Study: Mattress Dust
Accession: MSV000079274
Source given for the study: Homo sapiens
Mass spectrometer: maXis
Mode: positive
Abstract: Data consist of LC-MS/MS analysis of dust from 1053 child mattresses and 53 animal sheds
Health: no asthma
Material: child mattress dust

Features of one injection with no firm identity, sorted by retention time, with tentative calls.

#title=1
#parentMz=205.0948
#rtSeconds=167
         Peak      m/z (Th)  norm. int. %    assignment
            1      170.0589            15 C11H8NO+ (loss of H2O + NH3)
            2      146.0598            60 C9H8NO+ (loss of C2H5NO)
            3      144.0793            37 C10H10N+ (loss of CH3NO2)
            4      143.0705            56
            5      142.0636            21 C10H8N+ (loss of CH5NO2)
            6      132.0799            27 C9H10N+ from *Cc1c[nH]c2ccccc12
            7      130.0659            15 C9H8N+ indolylmethyl (quinolinium)
            8      118.0652           100 C8H8N+ from *c1c[nH]c2ccccc12
            9      117.0590            25
           10      115.0538            32 C9H7+ (loss of C2H6N2O2)
[M+H]+ of C11H12N2O2, probably Tryptophan, NC(Cc1c[nH]c2ccccc12)C(=O)O. Likely class: Indoles and derivatives. Confidence 0.72.
Structure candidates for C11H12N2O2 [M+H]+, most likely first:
  Tryptophan, NC(Cc1c[nH]c2ccccc12)C(=O)O: 0.72
  something else: 0.28

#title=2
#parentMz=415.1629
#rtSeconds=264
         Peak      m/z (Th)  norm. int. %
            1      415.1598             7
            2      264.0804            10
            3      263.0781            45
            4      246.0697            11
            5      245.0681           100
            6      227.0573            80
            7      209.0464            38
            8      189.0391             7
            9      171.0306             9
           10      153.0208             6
Ranked ion formulas (unconfirmed): C20H23N4O6+, score 0.09.

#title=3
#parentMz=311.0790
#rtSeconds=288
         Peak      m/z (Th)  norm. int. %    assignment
            1      311.0775            21 C12H15N4O4S+ precursor
            2      245.1008            15 C12H13N4O2+ (loss of H2O2S)
            3      218.0189            11
            4      173.0559            11 C6H9N2O4+ (loss of C6H6N2S)
            5      157.0778             7
            6      156.0759           100 C6H10N3O2+ from *Nc1cc(OC)nc(OC)n1
            7      156.0098            37
            8      154.0605            11 C6H8N3O2+ from *Nc1cc(OC)nc(OC)n1
            9      141.0531             8
           10      108.0450            39     C6H6NO+
[M+H]+ of C12H14N4O4S, probably Sulfadimethoxine, COc1cc(NS(=O)(=O)c2ccc(N)cc2)nc(OC)n1. Confidence 0.78.
Structure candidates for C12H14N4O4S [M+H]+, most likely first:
  Sulfadimethoxine, COc1cc(NS(=O)(=O)c2ccc(N)cc2)nc(OC)n1: 0.78
  sulphamoprine, COc1cc(OC)nc(NS(=O)(=O)c2ccc(N)cc2)n1: 0.09
  Sulfadoxine, COc1ncnc(NS(=O)(=O)c2ccc(N)cc2)c1OC: 0.05
  something else: 0.08

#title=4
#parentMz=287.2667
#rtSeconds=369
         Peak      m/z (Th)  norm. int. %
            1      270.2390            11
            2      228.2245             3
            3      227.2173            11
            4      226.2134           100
Ion formula probably C16H35N2O2+. This scan alone may not settle the call. Some main peaks are unassigned, so the spectrum may be mixed.

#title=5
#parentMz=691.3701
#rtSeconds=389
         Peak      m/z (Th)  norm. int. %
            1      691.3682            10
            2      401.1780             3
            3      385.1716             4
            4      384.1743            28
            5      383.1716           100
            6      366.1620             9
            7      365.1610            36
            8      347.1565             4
Ranked ion formulas (unconfirmed): C37H55O12+, score 0.19.

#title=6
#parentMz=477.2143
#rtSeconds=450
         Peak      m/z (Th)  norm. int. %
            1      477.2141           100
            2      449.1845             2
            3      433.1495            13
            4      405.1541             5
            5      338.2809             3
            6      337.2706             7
Mass differences fit C2H4 to 449.1845. Ranked ion formulas (unconfirmed): C20H40NaO7P2+, score 0.50.

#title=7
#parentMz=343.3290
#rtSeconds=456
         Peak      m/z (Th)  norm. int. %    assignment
            1      327.3015             3
            2      326.3029            11 C20H40NO2+ (loss of NH3)
            3      284.2850             2
            4      283.2796            16
            5      282.2766           100 C18H36NO+ (loss of C2H7NO)
            6      256.2293             2
            7      255.2296             7 C16H31O2+ (loss of C4H12N2)
Likely formula C20H42N2O2 ([M+H]+, ion C20H43N2O2+). Confidence 0.99.
Structure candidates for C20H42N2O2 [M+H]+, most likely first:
  N-[2-(2-hydroxyethylamino)ethyl]hexadecanamide, CCCCCCCCCCCCCCCC(=O)NCCNCCO: 0.30
  CCCCCCCCCCCCCCCC(=O)N(CCN)CCO (in silico): 0.09
  something else: 0.61

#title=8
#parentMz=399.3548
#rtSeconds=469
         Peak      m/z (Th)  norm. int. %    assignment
            1      298.2932             4
            2      297.2942            20
            3      296.2927           100 C19H38NO+ (loss of C4H9NO2)
            4      282.2817             3
            5      109.0994             2
Likely pendecamaine, CCCCCCCCCCCCCCCC(=O)NCCC[N+](C)(C)CC(=O)[O-] or a close isomer (C23H46N2O3, [M+H]+). Confidence 0.80.
Structure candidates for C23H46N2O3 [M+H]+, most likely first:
  pendecamaine, CCCCCCCCCCCCCCCC(=O)NCCC[N+](C)(C)CC(=O)[O-]: 0.80
  something else: 0.20

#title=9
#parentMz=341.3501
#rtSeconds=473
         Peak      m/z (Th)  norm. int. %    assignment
            1      341.3486            15 C21H45N2O+ precursor
            2      297.2958            22
            3      296.2912           100 C19H38NO+ (loss of C2H7N)
Likely formula C21H44N2O ([M+H]+, ion C21H45N2O+). Confidence 0.99.
Structure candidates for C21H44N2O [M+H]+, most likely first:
  N-[3-(dimethylamino)propyl]hexadecanamide, CCCCCCCCCCCCCCCC(=O)NCCCN(C)C: 0.42
  N-[2-(dimethylamino)ethyl]-N-methylhexadecanamide, CCCCCCCCCCCCCCCC(=O)N(C)CCN(C)C: 0.05
  N-[2-(dimethylamino)ethyl]heptadecanamide, CCCCCCCCCCCCCCCCC(=O)NCCN(C)C: 0.04
  something else: 0.49

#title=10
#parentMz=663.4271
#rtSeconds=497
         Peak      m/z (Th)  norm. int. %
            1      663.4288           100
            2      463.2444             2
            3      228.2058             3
[M+Na]+ of C32H64O12; a weak lead is CCCCCCCCCCCC(=O)OCCOCCOCCOCCOCCOCCOCCOCCOCCOCCO or something close to it. This scan alone may not settle the call. Confidence 0.57.
Structure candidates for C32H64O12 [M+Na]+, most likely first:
  CCCCCCCCCCCC(=O)OCCOCCOCCOCCOCCOCCOCCOCCOCCOCCO: 0.57
  something else: 0.43

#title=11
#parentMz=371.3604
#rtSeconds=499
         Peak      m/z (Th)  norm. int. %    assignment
            1      355.3365             3
            2      354.3324            15 C22H44NO2+ (loss of NH3)
            3      312.3148             2
            4      311.3103            22
            5      310.3079           100 C20H40NO+ (loss of C2H7NO)
            6      283.2580             8
Likely formula C22H46N2O2 ([M+H]+, ion C22H47N2O2+). Confidence 0.99.
Structure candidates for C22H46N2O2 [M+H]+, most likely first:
  N-[2-(2-hydroxyethylamino)ethyl]octadecanamide, CCCCCCCCCCCCCCCCCC(=O)NCCNCCO: 0.30
  N-(2-aminoethyl)-N-(2-hydroxyethyl)octadecanamide, CCCCCCCCCCCCCCCCCC(=O)N(CCN)CCO: 0.03
  something else: 0.67

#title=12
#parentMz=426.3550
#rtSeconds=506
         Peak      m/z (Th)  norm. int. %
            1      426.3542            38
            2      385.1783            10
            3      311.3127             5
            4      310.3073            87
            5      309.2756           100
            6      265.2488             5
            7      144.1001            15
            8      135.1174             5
Small ions: 135.1174 C10H15+. Ranked ion formulas (unconfirmed): C25H48NO4+, score 0.37.

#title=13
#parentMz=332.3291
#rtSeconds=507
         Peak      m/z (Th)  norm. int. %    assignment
            1      332.3281            90 C23H42N+ precursor
            2      242.2722             2
            3      241.2695            15
            4      240.2658           100 C16H34N+ (loss of C7H8)
            5       92.0598             3
            6       91.0552            24       C7H7+
[M]+ of C23H42N; a weak lead is dodecyl-[(4-ethylphenyl)methyl]-dimethylazanium, CCCCCCCCCCCC[N+](C)(C)Cc1ccc(CC)cc1 or something close to it. This scan alone may not settle the call. Confidence 0.53.
Structure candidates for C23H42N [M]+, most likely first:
  dodecyl-[(4-ethylphenyl)methyl]-dimethylazanium, CCCCCCCCCCCC[N+](C)(C)Cc1ccc(CC)cc1: 0.53
  something else: 0.47

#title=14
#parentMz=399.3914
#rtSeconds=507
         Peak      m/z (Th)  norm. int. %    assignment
            1      358.3677             3
            2      312.3152             3
            3      311.3109            27
            4      310.3080           100 C20H40NO+ (loss of C4H11NO)
[M]+ of C24H51N2O2; a weak lead is CCCCCCCCCCCCCCCCC(=O)NCCC[N+](C)(C)CCO or something close to it. Confidence 0.51.
Structure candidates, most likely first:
  2-hydroxyethyl-dimethyl-[2-(octadecanoylamino)ethyl]azanium, CCCCCCCCCCCCCCCCCC(=O)NCC[N+](C)(C)CCO as [M]+: 0.12
  CCCCCCCCCCCCCCCCC(=O)NCCC[N+](C)(C)CCO as [M]+: 0.11
  N-[2-[ethyl(2-hydroxyethyl)amino]ethyl]octadecanamide, CCCCCCCCCCCCCCCCCC(=O)NCCN(CC)CCO as [M+H]+: 0.03
  something else: 0.74

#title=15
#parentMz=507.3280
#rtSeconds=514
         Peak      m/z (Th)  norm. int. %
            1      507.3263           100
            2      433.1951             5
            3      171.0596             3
Ion formula probably C29H47O7+. This scan alone may not settle the call.

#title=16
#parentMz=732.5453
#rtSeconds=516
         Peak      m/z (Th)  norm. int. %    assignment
            1      732.5442            64 C36H78NO13+ precursor
            2      715.5182            46 C36H75O13+ (loss of NH3)
            3      301.2697            21
            4      265.1606            20    C19H21O+
            5      257.2437            32
            6      221.1359            25   C10H21O5+
            7      213.2176            25
            8      177.1109            87
            9      169.1930            19     C12H25+
           10      133.0856           100
Likely CCCCCCCCCCCCOCCOCCOCCOCCOCCOCCOCCOCCOCCOCCOCCOCCO or a close isomer (C36H74O13, [M+NH4]+). Confidence 0.75.
Structure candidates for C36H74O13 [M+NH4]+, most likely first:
  CCCCCCCCCCCCOCCOCCOCCOCCOCCOCCOCCOCCOCCOCCOCCOCCO: 0.75
  something else: 0.25

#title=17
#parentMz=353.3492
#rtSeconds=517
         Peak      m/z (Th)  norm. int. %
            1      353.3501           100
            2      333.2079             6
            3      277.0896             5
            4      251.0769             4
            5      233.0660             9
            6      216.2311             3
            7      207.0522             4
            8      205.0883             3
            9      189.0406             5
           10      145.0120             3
Ion formula probably C22H45N2O+. This scan alone may not settle the call.

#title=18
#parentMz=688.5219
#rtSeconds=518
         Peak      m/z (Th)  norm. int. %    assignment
            1      688.5226            35 C34H74NO12+ precursor
            2      671.4919            34 C34H71O12+ (loss of NH3)
            3      301.2729            24   C18H37O3+
            4      257.2445            29   C16H33O2+
            5      221.1365            18   C10H21O5+
            6      213.2185            22
            7      177.1108            82
            8      169.1930            27     C12H25+
            9      133.0855           100
           10      117.0912            15    C6H13O2+
[M+NH4]+ of C34H70O12; a weak lead is CCCCCCCCCCCCOCCOCCOCCOCCOCCOCCOCCOCCOCCOCCOCCO or something close to it. Likely class: Organooxygen compounds. Confidence 0.61.
Structure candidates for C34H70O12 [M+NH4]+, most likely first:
  CCCCCCCCCCCCOCCOCCOCCOCCOCCOCCOCCOCCOCCOCCOCCO: 0.61
  something else: 0.39

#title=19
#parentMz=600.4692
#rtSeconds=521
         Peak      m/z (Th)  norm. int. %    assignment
            1      600.4667            12 C30H66NO10+ precursor
            2      583.4409            21 C30H63O10+ (loss of NH3)
            3      415.2505            12 C18H39O10+ (loss of C12H27N)
            4      301.2703            12   C18H37O3+
            5      257.2443            21   C16H33O2+
            6      221.1360            18   C10H21O5+
            7      213.2187            15    C14H29O+
            8      177.1104            83
            9      169.1934            11     C12H25+
           10      133.0856           100
[M+NH4]+ of C30H62O10; a weak lead is Polidocanol, CCCCCCCCCCCCOCCOCCOCCOCCOCCOCCOCCOCCOCCO or something close to it. Confidence 0.58.
Structure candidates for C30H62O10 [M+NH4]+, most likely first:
  Polidocanol, CCCCCCCCCCCCOCCOCCOCCOCCOCCOCCOCCOCCOCCO: 0.58
  something else: 0.42

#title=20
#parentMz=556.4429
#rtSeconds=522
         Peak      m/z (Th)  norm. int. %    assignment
            1      539.4129            28 C28H59O9+ (loss of NH3)
            2      371.2248            25 C16H35O9+ (loss of C12H27N)
            3      327.1967            12
            4      301.2713            17   C18H37O3+
            5      257.2461            25   C16H33O2+
            6      221.1355            16
            7      213.2185            18
            8      177.1105            73
            9      169.1933            27     C12H25+
           10      133.0859           100
[M+NH4]+ of C28H58O9; a weak lead is Octaethylene glycol monododecyl ether, CCCCCCCCCCCCOCCOCCOCCOCCOCCOCCOCCOCCO or something close to it. Confidence 0.60.
Structure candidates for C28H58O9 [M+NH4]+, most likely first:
  Octaethylene glycol monododecyl ether, CCCCCCCCCCCCOCCOCCOCCOCCOCCOCCOCCOCCO: 0.60
  something else: 0.40

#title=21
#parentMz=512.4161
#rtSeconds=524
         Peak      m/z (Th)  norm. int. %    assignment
            1      495.3863            28 C26H55O8+ (loss of NH3)
            2      327.1993            23 C14H31O8+ (loss of C12H27N)
            3      283.1724            11   C12H27O7+
            4      257.2440            28
            5      221.1359            14   C10H21O5+
            6      213.2199            12    C14H29O+
            7      177.1111            96
            8      169.1941            19     C12H25+
            9      134.0891            12
           10      133.0857           100
[M+NH4]+ of C26H54O8; a weak lead is Dodecylheptaglycol, CCCCCCCCCCCCOCCOCCOCCOCCOCCOCCOCCO or something close to it. Likely class: Organooxygen compounds. Confidence 0.64.
Structure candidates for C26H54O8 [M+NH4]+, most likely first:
  Dodecylheptaglycol, CCCCCCCCCCCCOCCOCCOCCOCCOCCOCCOCCO: 0.64
  something else: 0.36

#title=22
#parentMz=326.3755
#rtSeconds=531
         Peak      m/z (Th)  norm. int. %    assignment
            1      326.3749           100 C22H48N+ precursor
            2      186.2196            33 C12H28N+ (loss of C10H20)
            3      184.2046             8 C12H26N+ (loss of C10H22)
[M]+ of C22H48N; a weak lead is Didecyl-dimethylammonium, CCCCCCCCCC[N+](C)(C)CCCCCCCCCC or something close to it. This scan alone may not settle the call. Confidence 0.63.
Structure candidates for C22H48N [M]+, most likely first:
  Didecyl-dimethylammonium, CCCCCCCCCC[N+](C)(C)CCCCCCCCCC: 0.63
  something else: 0.37

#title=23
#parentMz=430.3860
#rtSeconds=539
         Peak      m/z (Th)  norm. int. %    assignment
            1      430.3849             8 C25H52NO4+ precursor
            2      313.2971             3
            3      312.2939            19
            4      311.2917           100 C20H39O2+ (loss of C5H13NO2)
[M]+ of C25H52NO4; a weak lead is bis(2-hydroxyethyl)-methyl-(2-octadecanoyloxyethyl)azanium, CCCCCCCCCCCCCCCCCC(=O)OCC[N+](C)(CCO)CCO or something close to it. Confidence 0.62.
Structure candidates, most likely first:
  bis(2-hydroxyethyl)-methyl-(2-octadecanoyloxyethyl)azanium, CCCCCCCCCCCCCCCCCC(=O)OCC[N+](C)(CCO)CCO as [M]+: 0.62
  2-(2-prop-2-enoxyethoxy)ethyl octadecanoate, C=CCOCCOCCOC(=O)CCCCCCCCCCCCCCCCC as [M+NH4]+: 0.04
  2-[2-[2-(methylamino)ethoxy]ethoxy]ethyl octadecanoate, CCCCCCCCCCCCCCCCCC(=O)OCCOCCOCCNC as [M+H]+: 0.03
  something else: 0.31

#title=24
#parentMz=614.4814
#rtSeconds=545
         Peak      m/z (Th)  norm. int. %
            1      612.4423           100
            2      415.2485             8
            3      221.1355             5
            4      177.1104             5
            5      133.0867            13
Ion formula probably C31H68NO10+. This scan alone may not settle the call. Some main peaks are unassigned, so the spectrum may be mixed.

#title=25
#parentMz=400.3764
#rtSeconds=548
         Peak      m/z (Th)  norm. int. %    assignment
            1      400.3744            11 C24H50NO3+ precursor
            2      313.2980             3
            3      312.2954            22
            4      311.2922           100 C20H39O2+ (loss of C4H11NO)
[M]+ of C24H50NO3; a weak lead is 2-hydroxyethyl-dimethyl-(2-octadecanoyloxyethyl)azanium, CCCCCCCCCCCCCCCCCC(=O)OCC[N+](C)(C)CCO or something close to it. Confidence 0.59.
Structure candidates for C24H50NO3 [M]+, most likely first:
  2-hydroxyethyl-dimethyl-(2-octadecanoyloxyethyl)azanium, CCCCCCCCCCCCCCCCCC(=O)OCC[N+](C)(C)CCO: 0.59
  something else: 0.41

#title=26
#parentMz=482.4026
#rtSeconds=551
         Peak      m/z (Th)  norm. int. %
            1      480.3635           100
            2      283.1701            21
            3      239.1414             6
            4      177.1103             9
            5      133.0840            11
Likely formula C25H52O7 ([M+NH4]+, ion C25H56NO7+). Some main peaks are unassigned, so the spectrum may be mixed.

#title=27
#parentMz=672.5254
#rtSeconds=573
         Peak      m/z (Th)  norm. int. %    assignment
            1      672.5224            30 C34H74NO11+ precursor
            2      655.4987            25 C34H71O11+ (loss of NH3)
            3      459.2770            16  C20H43O11+
            4      329.3010            14   C20H41O3+
            5      285.2751            25
            6      221.1340            19     C17H17+
            7      197.2246            21     C14H29+
            8      177.1103            77
            9      133.0851           100
           10      117.0910            16    C6H13O2+
[M+NH4]+ of C34H70O11; a weak lead is CCCCCCCCCCCCCCOCCOCCOCCOCCOCCOCCOCCOCCOCCOCCO or something close to it. Likely class: Organooxygen compounds. Confidence 0.52.
Structure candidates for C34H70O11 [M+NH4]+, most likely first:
  CCCCCCCCCCCCCCOCCOCCOCCOCCOCCOCCOCCOCCOCCOCCO: 0.52
  something else: 0.48

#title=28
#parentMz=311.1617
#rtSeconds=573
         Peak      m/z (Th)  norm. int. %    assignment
            1      311.1624            11 C20H23O3+ precursor
            2      177.0491            12
            3      162.0973            10
            4      161.0945           100 C11H13O+ from *C(=O)c1ccc(C(C)(C)C)cc1
            5      147.0439             4
            6      146.0726             4
            7      136.0461             5
            8      135.0439            59 C8H7O2+ methylenedioxybenzyl or methoxybenzoyl
            9      105.0692             4       C8H9+
[M+H]+ of C20H22O3, probably Avobenzone, COc1ccc(C(=O)CC(=O)c2ccc(C(C)(C)C)cc2)cc1. Likely class: Linear 1,3-diarylpropanoids. Confidence 0.86.
Structure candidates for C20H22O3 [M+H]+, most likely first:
  Avobenzone, COc1ccc(C(=O)CC(=O)c2ccc(C(C)(C)C)cc2)cc1: 0.86
  something else: 0.14

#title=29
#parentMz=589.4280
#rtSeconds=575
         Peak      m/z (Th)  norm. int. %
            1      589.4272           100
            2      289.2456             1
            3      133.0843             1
Ion formula probably C32H61O9+. This scan alone may not settle the call. Confidence 0.80.
Structure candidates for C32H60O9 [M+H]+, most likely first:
  C=C(C)C(=O)OCCOCCOCCOCCOCCOCCOC(=O)CCCCCCCCCCCCCCC: 0.16
  something else: 0.84

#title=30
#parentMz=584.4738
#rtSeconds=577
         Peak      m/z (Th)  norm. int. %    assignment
            1      568.4454            16 C29H62NO9+ (loss of CH4)
            2      567.4431            31 C30H63O9+ (loss of NH3)
            3      371.2250            13   C16H35O9+
            4      329.3015            11
            5      285.2762            21   C18H37O2+
            6      221.1365            16   C10H21O5+
            7      197.2234            15
            8      177.1103            71
            9      134.0882            10
           10      133.0856           100
[M+NH4]+ of C30H62O9; a weak lead is CCCCCCCCCCCCCCOCCOCCOCCOCCOCCOCCOCCOCCO or something close to it. Likely class: Organooxygen compounds. Confidence 0.52.
Structure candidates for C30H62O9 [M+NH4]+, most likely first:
  CCCCCCCCCCCCCCOCCOCCOCCOCCOCCOCCOCCOCCO: 0.52
  something else: 0.48
